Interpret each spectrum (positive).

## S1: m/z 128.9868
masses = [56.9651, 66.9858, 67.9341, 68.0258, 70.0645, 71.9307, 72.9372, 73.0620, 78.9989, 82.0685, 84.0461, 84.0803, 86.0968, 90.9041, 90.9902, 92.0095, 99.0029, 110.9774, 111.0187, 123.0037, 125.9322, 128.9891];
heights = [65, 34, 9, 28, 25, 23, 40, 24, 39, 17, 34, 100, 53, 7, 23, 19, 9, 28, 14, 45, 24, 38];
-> Precursor loses H2O to 110.9774. No formula scored well. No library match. Retention 0.9 min.

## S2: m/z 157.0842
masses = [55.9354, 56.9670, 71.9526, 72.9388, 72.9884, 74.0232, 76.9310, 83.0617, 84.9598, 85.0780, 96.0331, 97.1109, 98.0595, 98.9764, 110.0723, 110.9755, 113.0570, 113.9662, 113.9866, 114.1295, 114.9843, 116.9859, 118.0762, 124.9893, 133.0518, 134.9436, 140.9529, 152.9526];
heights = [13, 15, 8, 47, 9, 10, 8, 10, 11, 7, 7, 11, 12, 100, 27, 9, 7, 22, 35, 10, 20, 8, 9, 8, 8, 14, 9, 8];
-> Low-mass fragments fit 83.0617 C4H7N2+. No formula scored well. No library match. Retention 1.5 min.

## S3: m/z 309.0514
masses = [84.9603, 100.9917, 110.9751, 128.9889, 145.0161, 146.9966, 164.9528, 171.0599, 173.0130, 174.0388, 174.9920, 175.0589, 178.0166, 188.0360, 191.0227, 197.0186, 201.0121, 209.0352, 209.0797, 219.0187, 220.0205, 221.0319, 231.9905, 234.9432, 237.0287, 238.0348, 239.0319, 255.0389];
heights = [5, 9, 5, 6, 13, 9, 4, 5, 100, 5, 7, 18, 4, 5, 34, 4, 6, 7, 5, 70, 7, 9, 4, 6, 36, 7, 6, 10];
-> Reads as metal adduct ion. Confidence 0.73. Retention 0.9 min.

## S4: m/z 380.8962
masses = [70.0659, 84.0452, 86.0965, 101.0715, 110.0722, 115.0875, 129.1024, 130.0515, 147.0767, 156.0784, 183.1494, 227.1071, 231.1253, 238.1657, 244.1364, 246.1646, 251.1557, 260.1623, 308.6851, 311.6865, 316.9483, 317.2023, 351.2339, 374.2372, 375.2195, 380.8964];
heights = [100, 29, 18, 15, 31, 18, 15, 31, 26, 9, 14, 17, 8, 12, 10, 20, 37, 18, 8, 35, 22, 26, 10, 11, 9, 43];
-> Low-mass fragments fit 115.0875 C5H11N2O+, 101.0715 C4H9N2O+, 86.0965 C5H12N+, 84.0452 C4H6NO+, 70.0659 C4H8N+. Often a marker: 86.0965 (leucine or isoleucine immonium), 84.0452 (glutamate or glutamine fragment), 70.0659 (proline immonium); isomers are possible. No formula scored well. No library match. Retention 0.7 min.

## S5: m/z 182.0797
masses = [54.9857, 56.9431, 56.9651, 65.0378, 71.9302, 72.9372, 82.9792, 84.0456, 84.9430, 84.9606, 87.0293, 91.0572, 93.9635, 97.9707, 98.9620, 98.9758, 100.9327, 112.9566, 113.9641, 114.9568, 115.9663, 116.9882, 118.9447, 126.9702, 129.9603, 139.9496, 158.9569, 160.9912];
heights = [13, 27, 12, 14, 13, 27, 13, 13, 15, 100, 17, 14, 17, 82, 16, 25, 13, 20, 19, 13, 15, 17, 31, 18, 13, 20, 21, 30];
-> Low-mass fragments fit 84.0456 C4H6NO+. No formula scored well. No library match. Retention 1.1 min.

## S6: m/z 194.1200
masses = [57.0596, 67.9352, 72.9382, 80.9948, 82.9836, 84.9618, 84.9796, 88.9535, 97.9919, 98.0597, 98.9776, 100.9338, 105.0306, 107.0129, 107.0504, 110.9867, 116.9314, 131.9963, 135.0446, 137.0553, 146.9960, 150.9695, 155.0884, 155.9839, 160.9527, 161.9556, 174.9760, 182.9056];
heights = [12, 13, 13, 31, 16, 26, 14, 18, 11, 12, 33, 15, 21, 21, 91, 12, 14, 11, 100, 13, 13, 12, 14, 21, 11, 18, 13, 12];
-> Low-mass fragments fit 107.0504 C7H7O+. No formula scored well. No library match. Retention 2.8 min.

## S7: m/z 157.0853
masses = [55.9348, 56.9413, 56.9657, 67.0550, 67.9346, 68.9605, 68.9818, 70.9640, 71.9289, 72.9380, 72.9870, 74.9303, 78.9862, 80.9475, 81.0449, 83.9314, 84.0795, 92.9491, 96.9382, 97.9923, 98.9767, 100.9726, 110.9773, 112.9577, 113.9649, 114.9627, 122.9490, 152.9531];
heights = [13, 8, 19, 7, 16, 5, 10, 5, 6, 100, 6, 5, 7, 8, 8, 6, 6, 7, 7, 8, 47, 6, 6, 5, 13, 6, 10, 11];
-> Low-mass fragments fit 81.0449 C4H5N2+, 67.0550 C5H7+. No formula scored well. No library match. Retention 2.4 min.

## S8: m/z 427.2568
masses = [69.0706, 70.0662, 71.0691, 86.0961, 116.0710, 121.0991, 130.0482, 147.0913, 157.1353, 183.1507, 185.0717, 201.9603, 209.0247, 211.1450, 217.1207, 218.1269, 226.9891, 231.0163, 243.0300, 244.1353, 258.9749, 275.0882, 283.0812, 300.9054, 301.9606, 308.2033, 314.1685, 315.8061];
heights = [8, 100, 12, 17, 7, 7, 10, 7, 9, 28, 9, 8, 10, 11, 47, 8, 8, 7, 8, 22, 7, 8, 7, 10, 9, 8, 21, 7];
ion = ["C5H9+", "C4H8N+", "", "C5H12N+", "C5H10NO2+", "", "", "C9H11N2+", "C8H17N2O+", "C10H19N2O+", "C11H9N2O+", "", "", "C11H19N2O2+", "C9H17N2O4+", "", "", "", "", "", "", "", "", "", "", "", "", ""]
-> Ion formula probably C20H35N4O6+. Confidence 0.58. Retention 1.4 min.

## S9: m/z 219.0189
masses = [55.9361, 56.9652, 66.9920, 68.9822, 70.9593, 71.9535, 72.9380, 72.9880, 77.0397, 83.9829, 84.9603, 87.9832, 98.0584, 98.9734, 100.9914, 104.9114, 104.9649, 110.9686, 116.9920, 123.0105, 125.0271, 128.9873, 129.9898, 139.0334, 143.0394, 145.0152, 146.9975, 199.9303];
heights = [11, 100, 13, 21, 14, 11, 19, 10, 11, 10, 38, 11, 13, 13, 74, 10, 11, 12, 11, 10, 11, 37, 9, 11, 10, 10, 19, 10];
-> Precursor loses C6H10O5 to 56.9652. No formula scored well. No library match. Retention 0.9 min.

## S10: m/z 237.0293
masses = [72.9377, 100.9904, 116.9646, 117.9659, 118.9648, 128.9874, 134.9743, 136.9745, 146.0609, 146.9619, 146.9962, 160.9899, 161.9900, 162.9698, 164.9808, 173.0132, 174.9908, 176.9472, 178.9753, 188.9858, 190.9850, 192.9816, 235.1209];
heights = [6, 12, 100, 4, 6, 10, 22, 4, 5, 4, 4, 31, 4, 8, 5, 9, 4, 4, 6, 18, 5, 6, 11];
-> Ranked ion formulas (unconfirmed): C5H9N4O5S+, score 0.09. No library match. Retention 0.9 min.

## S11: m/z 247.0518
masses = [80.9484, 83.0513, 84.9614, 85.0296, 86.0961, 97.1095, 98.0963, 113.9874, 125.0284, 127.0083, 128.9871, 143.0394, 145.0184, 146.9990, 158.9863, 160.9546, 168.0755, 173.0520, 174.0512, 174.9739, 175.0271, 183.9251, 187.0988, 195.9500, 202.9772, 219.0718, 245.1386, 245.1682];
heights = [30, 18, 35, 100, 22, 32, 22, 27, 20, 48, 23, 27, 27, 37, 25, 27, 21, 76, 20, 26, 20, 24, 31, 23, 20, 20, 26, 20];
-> Precursor loses C2H2O3 to 173.0520. No formula scored well. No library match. Retention 2.5 min.

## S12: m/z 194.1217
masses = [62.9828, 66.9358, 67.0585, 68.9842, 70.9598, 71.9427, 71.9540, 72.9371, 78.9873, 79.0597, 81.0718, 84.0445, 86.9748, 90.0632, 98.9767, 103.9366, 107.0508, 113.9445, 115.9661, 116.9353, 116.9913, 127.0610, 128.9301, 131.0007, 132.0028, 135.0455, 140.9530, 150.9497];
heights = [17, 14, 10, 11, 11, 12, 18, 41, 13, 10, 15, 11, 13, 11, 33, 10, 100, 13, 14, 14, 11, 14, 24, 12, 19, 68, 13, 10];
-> No formula scored well. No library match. Retention 1.6 min.

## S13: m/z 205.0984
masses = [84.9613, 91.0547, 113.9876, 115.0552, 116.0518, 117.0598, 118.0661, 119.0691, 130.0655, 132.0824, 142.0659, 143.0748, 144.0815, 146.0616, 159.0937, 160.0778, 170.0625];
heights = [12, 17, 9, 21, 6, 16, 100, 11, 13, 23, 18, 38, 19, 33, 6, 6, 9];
ion = ["", "C7H7+", "", "C9H7+ loss of C2H6N2O2", "", "", "C8H8N+ loss of C3H5NO2", "", "C9H8N+ loss of C2H5NO2", "C9H10N+ loss of C2H3NO2", "C10H8N+ loss of CH5NO2", "", "C10H10N+ loss of CH3NO2", "C9H8NO+ loss of C2H5NO", "", "", ""]
-> [M+H]+ of C11H12N2O2; best candidate, uncertain: Tryptophan, NC(Cc1c[nH]c2ccccc12)C(=O)O. Likely class: Indoles and derivatives. Confidence 0.69. Retention 1.5 min.
Chance of each structure for C11H12N2O2 [M+H]+: Tryptophan, NC(Cc1c[nH]c2ccccc12)C(=O)O (69%); not listed (31%)

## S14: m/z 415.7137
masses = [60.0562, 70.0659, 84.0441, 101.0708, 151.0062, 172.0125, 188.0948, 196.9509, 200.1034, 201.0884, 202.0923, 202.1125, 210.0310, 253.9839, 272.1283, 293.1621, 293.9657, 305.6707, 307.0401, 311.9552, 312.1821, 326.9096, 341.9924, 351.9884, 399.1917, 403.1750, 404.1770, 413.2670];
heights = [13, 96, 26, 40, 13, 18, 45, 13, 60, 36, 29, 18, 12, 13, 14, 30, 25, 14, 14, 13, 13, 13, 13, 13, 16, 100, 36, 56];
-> Low-mass fragments fit 101.0708 C4H9N2O+, 70.0659 C4H8N+. Often a marker: 70.0659 (proline immonium); isomers are possible. No formula scored well. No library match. Retention 3.0 min.

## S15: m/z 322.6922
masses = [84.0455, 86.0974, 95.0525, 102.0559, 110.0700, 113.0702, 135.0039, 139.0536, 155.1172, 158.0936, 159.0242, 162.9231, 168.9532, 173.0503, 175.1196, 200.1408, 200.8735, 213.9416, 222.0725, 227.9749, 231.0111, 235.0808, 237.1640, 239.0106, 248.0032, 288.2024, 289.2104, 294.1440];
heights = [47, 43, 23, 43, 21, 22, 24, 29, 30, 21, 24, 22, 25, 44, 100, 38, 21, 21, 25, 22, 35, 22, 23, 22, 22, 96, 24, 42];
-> Low-mass fragments fit 102.0559 C4H8NO2+, 86.0974 C5H12N+, 84.0455 C4H6NO+. Often a marker: 86.0974 (leucine or isoleucine immonium), 84.0455 (glutamate or glutamine fragment); isomers are possible. No formula scored well. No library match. Retention 2.1 min.

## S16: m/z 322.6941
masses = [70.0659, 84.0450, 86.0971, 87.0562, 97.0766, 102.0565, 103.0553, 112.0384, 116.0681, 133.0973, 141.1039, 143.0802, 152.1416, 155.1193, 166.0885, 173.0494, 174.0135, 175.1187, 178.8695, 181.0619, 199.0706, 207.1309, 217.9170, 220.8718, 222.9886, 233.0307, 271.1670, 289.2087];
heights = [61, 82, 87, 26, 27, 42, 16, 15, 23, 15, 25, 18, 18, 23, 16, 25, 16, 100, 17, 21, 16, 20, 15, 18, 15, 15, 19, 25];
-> Low-mass fragments fit 103.0553 C8H7+, 102.0565 C4H8NO2+, 97.0766 C5H9N2+, 87.0562 C3H7N2O+, 86.0971 C5H12N+, 84.0450 C4H6NO+, 70.0659 C4H8N+. Often a marker: 86.0971 (leucine or isoleucine immonium), 84.0450 (glutamate or glutamine fragment), 70.0659 (proline immonium); isomers are possible. No formula scored well. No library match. Retention 2.2 min.

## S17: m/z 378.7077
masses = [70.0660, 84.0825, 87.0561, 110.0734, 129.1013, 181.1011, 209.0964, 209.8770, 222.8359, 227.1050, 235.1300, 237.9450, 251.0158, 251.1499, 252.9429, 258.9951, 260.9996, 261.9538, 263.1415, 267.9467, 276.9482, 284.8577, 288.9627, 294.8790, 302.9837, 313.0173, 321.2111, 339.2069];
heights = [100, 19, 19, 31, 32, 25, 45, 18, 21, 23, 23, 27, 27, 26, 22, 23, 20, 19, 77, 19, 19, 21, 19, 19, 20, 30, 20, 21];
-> Low-mass fragments fit 87.0561 C3H7N2O+, 70.0660 C4H8N+. Often a marker: 70.0660 (proline immonium); isomers are possible. No formula scored well. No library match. Retention 2.7 min.

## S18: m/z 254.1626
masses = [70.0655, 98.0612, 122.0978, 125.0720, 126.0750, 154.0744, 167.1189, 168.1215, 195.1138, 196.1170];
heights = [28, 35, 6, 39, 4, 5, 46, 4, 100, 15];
ion = ["C4H8N+", "C5H8NO+", "C8H12N+", "C6H9N2O+", "", "", "C9H15N2O+ loss of C2H5N3O", "", "C10H15N2O2+ loss of CH5N3", ""]
-> Tentatively Verpacamide A, NC(N)=NCCCC1NC(=O)C2CCCN2C1=O or a related isomer (C11H19N5O2, [M+H]+). Likely class: Carboxylic acids and derivatives. Confidence 0.68. Retention 1.0 min.
Chance of each structure for C11H19N5O2 [M+H]+: Verpacamide A, NC(N)=NCCCC1NC(=O)C2CCCN2C1=O (68%); not listed (32%)

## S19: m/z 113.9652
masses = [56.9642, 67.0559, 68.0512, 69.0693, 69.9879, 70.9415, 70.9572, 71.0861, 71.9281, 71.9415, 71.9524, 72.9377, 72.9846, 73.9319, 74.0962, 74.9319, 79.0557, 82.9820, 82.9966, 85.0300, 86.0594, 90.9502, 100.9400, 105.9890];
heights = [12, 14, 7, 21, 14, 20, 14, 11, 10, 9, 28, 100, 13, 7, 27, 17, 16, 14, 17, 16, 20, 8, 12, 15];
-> No formula scored well. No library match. Retention 0.3 min.

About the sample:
Species: Fusarium domesticum
Acquired on: impact
Medium: cheese curd agar
Strain: 554A
Treatment: monoculture (no partner)
Study: Fungi IKproject pooledbiologicalreplicates MS2
